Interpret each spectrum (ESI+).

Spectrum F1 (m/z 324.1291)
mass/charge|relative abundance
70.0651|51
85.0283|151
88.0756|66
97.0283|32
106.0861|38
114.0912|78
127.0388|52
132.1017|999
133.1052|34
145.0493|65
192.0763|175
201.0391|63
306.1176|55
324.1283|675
Ranked ion formulas (unconfirmed): C12H22NO9+ (score 0.83, explains 81%). The first would be C12H21NO9 as [M+H]+. If C12H22NO9+: fragment formulas: 306.1176 C12H20NO8+, 145.0493 C6H9O4+, 132.1017 C6H14NO2+, 127.0388 C6H7O3+, 114.0912 C6H12NO+, 88.0756 C4H10NO+, 85.0283 C4H5O2+, 70.0651 C4H8N+. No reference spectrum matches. Elutes at 0.3 min.

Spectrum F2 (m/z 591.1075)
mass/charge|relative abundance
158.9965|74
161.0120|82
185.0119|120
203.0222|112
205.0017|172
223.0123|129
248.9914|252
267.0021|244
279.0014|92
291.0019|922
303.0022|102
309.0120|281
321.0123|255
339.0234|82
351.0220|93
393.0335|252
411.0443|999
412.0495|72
Precursor loses C6H12O6 to 411.0443, C12H20O10 to 267.0021. No formula scored well. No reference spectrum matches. Elutes at 0.3 min.

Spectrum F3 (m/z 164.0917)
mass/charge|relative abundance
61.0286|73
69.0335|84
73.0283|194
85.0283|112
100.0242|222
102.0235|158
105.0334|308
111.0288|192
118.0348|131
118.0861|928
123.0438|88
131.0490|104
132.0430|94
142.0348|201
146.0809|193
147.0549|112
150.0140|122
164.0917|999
Tentatively Bicine, O=C(O)CN(CCO)CCO (C6H13NO4, [M+H]+). Elutes at 0.3 min.

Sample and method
Source given for the study: built environment
Mass spectrometer: Q Exactive
Sample: surface location: water_fountain; method: C18 positive ESI Q Exactive Plus; material: metal surface swab; setting: research building; extract: 50% ethanol
Dataset: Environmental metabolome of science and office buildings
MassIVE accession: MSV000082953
